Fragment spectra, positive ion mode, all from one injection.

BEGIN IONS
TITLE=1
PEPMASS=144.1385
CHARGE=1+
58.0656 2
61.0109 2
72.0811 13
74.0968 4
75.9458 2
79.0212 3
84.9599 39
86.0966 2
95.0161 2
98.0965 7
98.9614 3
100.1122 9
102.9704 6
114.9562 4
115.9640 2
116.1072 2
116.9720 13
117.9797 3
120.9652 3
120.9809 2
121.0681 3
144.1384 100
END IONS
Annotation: Best ion formula, uncertain: C8H18NO+. Eluted at 0.6 min.

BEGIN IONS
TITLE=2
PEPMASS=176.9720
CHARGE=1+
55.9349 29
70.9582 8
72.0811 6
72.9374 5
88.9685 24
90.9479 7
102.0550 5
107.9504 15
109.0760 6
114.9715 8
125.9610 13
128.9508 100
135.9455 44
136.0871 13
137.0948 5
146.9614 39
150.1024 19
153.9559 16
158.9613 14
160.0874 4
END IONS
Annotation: Reads as inorganic or metal-containing ion. Eluted at 0.6 min.

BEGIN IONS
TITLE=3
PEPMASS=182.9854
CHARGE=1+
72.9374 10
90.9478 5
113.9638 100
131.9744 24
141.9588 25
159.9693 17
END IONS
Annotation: Reads as inorganic or metal-containing ion. Eluted at 0.6 min.

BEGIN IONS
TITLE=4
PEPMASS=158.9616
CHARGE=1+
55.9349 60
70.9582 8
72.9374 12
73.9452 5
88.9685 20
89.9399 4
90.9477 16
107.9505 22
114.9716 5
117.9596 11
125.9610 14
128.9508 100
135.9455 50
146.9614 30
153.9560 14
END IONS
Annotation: Reads as inorganic or metal-containing ion. Eluted at 0.6 min.

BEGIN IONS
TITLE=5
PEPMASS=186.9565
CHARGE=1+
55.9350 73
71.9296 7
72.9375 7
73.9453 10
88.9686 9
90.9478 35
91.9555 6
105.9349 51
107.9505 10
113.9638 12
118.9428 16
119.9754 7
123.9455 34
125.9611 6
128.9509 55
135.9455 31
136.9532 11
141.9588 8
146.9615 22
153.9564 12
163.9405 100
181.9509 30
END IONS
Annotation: Reads as inorganic or metal-containing ion. Eluted at 0.6 min.

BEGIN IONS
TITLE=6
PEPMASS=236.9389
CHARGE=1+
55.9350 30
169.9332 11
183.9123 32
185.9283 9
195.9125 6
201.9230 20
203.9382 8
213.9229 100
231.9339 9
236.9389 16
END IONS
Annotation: Reads as inorganic or metal-containing ion. Eluted at 0.6 min.

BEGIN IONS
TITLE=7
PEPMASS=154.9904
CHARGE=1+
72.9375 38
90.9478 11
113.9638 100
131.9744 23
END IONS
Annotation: Reads as inorganic or metal-containing ion. Eluted at 0.6 min.

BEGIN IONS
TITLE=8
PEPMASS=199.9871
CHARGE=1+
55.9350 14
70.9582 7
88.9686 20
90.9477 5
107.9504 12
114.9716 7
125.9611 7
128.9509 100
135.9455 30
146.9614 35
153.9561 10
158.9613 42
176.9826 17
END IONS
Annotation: Reads as inorganic or metal-containing ion. Eluted at 0.6 min.

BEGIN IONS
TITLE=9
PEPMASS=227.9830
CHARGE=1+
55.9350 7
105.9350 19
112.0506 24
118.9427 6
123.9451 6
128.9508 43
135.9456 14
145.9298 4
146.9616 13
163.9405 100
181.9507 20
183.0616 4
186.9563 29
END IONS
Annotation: Reads as inorganic or metal-containing ion. Eluted at 0.6 min.

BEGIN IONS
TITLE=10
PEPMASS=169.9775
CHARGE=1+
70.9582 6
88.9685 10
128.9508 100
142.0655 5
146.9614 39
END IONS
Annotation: Reads as inorganic or metal-containing ion. Eluted at 0.6 min.

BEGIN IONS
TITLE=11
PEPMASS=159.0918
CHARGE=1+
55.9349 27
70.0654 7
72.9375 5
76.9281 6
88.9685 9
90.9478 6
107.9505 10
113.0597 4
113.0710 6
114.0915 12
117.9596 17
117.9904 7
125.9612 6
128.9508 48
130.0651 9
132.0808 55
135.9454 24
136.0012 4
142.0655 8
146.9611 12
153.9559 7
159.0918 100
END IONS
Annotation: Best ion formula, uncertain: C10H11N2+. This scan alone may not settle the call. Eluted at 0.7 min.

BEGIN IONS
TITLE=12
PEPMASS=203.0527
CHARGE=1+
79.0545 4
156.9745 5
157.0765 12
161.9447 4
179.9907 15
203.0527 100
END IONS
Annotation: Best ion formula, uncertain: C6H12NaO6+. This ion alone may not settle the call. Eluted at 0.7 min.

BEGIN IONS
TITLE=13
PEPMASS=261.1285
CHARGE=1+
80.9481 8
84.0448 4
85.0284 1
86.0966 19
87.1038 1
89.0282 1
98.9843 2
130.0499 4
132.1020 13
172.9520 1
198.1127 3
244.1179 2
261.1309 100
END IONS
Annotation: Unassigned. Eluted at 0.7 min.

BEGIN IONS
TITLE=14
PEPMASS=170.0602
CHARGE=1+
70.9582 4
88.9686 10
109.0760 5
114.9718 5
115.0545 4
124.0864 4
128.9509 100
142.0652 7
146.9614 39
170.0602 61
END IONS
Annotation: Ion formula C11H8NO+; adduct and structure open. This scan alone may not settle the call. Some main peaks are unassigned, so the spectrum may be mixed. Eluted at 0.7 min.

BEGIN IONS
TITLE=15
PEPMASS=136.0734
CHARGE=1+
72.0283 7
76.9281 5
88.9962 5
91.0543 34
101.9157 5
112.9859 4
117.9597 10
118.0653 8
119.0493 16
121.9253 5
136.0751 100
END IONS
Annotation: Unassigned. Eluted at 0.7 min.

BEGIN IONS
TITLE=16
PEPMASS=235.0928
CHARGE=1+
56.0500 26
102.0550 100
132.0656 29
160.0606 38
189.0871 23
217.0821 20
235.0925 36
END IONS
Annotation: [M+H]+ of C8H14N2O6, probably Ethylenediaminetriacetic acid, O=C(O)CNCCN(CC(=O)O)CC(=O)O. Likely class: Carboxylic acids and derivatives. Eluted at 0.7 min.
Candidates for C8H14N2O6 [M+H]+, with the chance of each: 71% Ethylenediaminetriacetic acid, O=C(O)CNCCN(CC(=O)O)CC(=O)O; 29% other
Assigned peaks: m/z 235.0925 C8H15N2O6+ (precursor); m/z 217.0821 C8H13N2O5+ loss of H2O; m/z 189.0871 C7H13N2O4+ loss of CH2O2; m/z 160.0606 C6H10NO4+ (piece *CCN(CC(=O)O)CC(=O)O); m/z 132.0656 C5H10NO3+; m/z 102.0550 C4H8NO2+ (piece *CCNCC(=O)O); m/z 56.0500 C3H6N+

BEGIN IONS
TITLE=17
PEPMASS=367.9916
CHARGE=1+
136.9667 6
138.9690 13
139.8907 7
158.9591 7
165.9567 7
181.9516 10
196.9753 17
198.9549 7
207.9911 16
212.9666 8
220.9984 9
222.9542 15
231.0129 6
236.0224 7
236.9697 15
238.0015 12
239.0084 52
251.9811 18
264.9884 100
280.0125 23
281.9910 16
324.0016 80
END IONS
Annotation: Reads as metal adduct ion. Eluted at 0.7 min.

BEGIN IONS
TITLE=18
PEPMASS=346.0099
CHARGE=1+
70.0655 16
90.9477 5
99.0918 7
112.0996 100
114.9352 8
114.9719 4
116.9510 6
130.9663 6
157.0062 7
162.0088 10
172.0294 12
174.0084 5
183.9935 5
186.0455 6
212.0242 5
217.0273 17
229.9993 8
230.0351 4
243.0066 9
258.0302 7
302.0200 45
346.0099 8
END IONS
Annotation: Reads as iron adduct ion (FeC10H14N2O8+). This scan alone may not settle the call. Eluted at 0.8 min.

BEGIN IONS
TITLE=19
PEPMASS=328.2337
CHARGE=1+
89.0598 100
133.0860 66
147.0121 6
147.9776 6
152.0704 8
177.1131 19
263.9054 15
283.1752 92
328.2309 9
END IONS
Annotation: [M+NH4]+ of C14H30O7; best candidate, uncertain: CCOCCOCCOCCOCCOCCOCCO. Likely class: Organooxygen compounds. Eluted at 0.9 min.
Candidates for C14H30O7 [M+NH4]+, with the chance of each: 62% CCOCCOCCOCCOCCOCCOCCO; 38% other
Assigned peaks: m/z 328.2309 C14H34NO7+ (precursor); m/z 283.1752 C12H27O7+ loss of C2H7N; m/z 177.1131 C8H17O4+; m/z 152.0704 C8H10NO2+; m/z 133.0860 C6H13O3+; m/z 89.0598 C4H9O2+

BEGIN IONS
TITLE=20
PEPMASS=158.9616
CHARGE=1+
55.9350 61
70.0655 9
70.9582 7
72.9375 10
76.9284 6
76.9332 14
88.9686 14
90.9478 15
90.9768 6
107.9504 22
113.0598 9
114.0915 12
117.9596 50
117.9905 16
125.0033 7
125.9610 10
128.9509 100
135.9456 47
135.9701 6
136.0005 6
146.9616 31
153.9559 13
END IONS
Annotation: Reads as inorganic or metal-containing ion. Eluted at 0.9 min.

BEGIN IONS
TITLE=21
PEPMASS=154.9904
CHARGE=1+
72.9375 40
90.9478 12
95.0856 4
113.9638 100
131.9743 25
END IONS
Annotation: Reads as inorganic or metal-containing ion. Eluted at 1.0 min.

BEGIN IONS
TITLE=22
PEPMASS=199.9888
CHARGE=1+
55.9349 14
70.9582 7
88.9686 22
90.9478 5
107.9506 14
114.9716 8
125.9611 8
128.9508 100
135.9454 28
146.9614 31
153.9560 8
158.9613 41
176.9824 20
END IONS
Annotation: Reads as inorganic or metal-containing ion. Eluted at 1.1 min.

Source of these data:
Organism: Mus musculus
Mass spectrometer: Q Exactive
Preparation in this study: Microflow LC on a Q Exactive.
Study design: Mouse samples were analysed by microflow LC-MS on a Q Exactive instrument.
This injection: method: microflow LC, Q Exactive
Data set: 07192021 samples QE data
Keywords: mouse
MassIVE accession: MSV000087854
